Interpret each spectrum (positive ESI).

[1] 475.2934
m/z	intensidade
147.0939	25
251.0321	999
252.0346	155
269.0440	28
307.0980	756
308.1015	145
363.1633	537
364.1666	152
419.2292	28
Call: Best ion formula, uncertain: C26H35N8O+. Another ion of the same compound would help confirm this. Much of the strong signal is not assigned to this ion. Retention 341 s.

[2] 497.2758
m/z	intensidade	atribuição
132.0751	17
150.0875	42
155.0565	13
212.0385	29
230.0524	30
311.2849	25
441.2109	304	C22H26N8NaO+ (loss of C4H8)
442.2133	116
497.2752	999	C26H34N8NaO+ precursor
Call: Best ion formula, uncertain: C26H34N8NaO+. A better scan would help confirm this. (p = 0.78). Retention 341 s.

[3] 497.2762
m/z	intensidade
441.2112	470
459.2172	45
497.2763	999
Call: Best ion formula, uncertain: C27H37N4O5+. A better scan would help confirm this. Retention 349 s.

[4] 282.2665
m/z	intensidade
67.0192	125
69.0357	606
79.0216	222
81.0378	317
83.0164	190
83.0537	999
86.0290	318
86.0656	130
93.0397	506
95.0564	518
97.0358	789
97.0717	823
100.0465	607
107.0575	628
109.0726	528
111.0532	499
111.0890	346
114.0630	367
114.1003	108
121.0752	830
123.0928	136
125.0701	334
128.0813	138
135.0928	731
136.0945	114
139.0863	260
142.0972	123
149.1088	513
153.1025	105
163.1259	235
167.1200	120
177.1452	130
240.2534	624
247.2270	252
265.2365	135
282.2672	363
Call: No formula scored well. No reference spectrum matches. Retention 357 s.

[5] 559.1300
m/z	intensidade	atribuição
171.0412	48
223.0500	99
224.0492	88
225.0377	98
227.0217	62
268.9871	38
283.2558	45
284.9994	72	C13H6ClN4S+
286.9987	65
287.9922	46
299.0492	66
300.0492	63
301.0471	78
355.0550	48
357.0575	99
559.1291	999	C26H25ClN6NaO3S+ precursor
Call: Best ion formula, uncertain: C26H25ClN6NaO3S+. A better scan would help confirm this. (p = 0.69). Retention 372 s.
Possible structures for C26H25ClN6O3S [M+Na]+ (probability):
- N#CCCN(C1CCCC1)S(=O)(=O)c1ccc(Nc2ncc3c(n2)-c2ccc(Cl)cc2NC(=O)C3)cc1 (0.08)
- [C-]#[N+]CCN(C1CCCC1)S(=O)(=O)c1ccc(Nc2ncc3c(n2)-c2ccc(Cl)cc2NC(=O)C3)cc1 (0.03)
- none of these (0.89)

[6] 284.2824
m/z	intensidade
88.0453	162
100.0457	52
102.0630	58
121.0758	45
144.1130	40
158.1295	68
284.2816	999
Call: No formula scored well. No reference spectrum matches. Retention 381 s.

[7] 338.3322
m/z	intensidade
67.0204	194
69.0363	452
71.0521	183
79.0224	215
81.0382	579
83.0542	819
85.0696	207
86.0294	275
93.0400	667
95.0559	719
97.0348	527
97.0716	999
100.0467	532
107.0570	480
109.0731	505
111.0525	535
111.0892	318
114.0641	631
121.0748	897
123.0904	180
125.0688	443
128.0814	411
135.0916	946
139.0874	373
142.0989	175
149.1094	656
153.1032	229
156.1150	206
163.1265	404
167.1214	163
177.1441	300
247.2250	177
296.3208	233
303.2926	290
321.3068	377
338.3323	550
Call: Mass differences fit C2H2O to 296.3208. Low-mass fragments fit 135.0916 C8H11N2+, 128.0814 C5H10N3O+. No formula scored well. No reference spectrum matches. Retention 410 s.

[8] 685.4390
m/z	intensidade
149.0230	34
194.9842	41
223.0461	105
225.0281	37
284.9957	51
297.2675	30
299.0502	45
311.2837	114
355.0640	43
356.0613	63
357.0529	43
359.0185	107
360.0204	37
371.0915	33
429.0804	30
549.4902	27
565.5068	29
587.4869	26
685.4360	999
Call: Best ion formula, uncertain: C42H63NaO4P+. Another ion of the same compound would help confirm this. Retention 417 s.

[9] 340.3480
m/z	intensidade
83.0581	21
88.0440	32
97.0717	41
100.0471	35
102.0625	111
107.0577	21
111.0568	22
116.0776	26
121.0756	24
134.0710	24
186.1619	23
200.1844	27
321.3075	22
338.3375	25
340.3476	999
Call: Low-mass fragments fit 134.0710 C7H8N3+, 121.0756 C7H9N2+. No formula scored well. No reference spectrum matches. Retention 433 s.

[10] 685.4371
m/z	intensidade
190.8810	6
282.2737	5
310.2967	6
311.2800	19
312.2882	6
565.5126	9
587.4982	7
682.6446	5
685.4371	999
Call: Best ion formula, uncertain: C37H67O7P2+. A better scan would help confirm this. Retention 437 s.

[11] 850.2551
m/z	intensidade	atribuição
73.0133	38
147.0424	26
149.0225	44	C8H5O3+
167.0337	68	C8H7O4+
223.0464	222
224.0474	27
225.0275	66
239.0804	36
266.9846	44
281.0381	86
284.9962	168	C6H7NO12+•
285.9990	34
297.0710	80
299.0501	347
300.0502	97	C15H10NO6+
301.0486	34
303.0068	28
341.0080	67
342.0077	28
355.0606	999
356.0618	286
357.0587	235
358.0586	38
359.0194	299
360.0207	89
361.0195	48	C16H9O10+
371.0929	320
372.0918	121	C15H18NO10+
373.0883	70
415.0309	37
429.0832	232	C24H15NO7+•
430.0860	102
431.0790	56
445.1124	81	C22H21O10+
446.1124	32
447.1176	25
Call: Best ion formula, uncertain: C42H44NO18+. Another ion of the same compound would help confirm this. (p = 0.78). Retention 458 s.

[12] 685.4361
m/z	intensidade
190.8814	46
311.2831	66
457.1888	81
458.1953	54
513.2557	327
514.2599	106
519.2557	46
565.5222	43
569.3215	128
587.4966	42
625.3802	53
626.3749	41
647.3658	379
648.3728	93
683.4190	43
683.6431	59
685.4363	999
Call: Best ion formula, uncertain: C42H63NaO4P+. Another ion of the same compound would help confirm this. Retention 464 s.

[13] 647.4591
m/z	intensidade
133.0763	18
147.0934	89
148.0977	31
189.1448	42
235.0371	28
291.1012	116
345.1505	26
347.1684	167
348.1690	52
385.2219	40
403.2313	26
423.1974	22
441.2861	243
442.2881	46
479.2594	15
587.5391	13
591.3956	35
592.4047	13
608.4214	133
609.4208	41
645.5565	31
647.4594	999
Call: Mass differences fit C4H8 to 591.3956. Low-mass fragments fit 133.0763 C8H9N2+. No formula scored well. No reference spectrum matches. Retention 473 s.

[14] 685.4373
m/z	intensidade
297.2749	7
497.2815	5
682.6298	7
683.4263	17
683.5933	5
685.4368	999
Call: Ion formula C42H63NaO4P+; adduct and structure open. Another ion of the same compound would help confirm this. Retention 494 s.

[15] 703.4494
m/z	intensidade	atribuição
226.9372	47
439.2000	199	C24H33NaO4P+
495.2652	999
496.2635	114
551.3256	958	C32H49NaO4P+
552.3317	59
607.3915	859	C38H56O4P+ (loss of C4H9NaO)
608.3948	90
663.4543	405	C42H64O4P+ (loss of HNaO)
664.4578	45
701.4163	154
Call: Best ion formula, uncertain: C42H65NaO5P+. (p = 0.87). Retention 511 s.

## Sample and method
Organism or sample type: Staphylococcus sp.
Acquired on: impact HD
Run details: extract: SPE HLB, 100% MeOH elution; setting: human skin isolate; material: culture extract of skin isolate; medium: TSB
Project: Human Skin Microbiome Isolates
Accession: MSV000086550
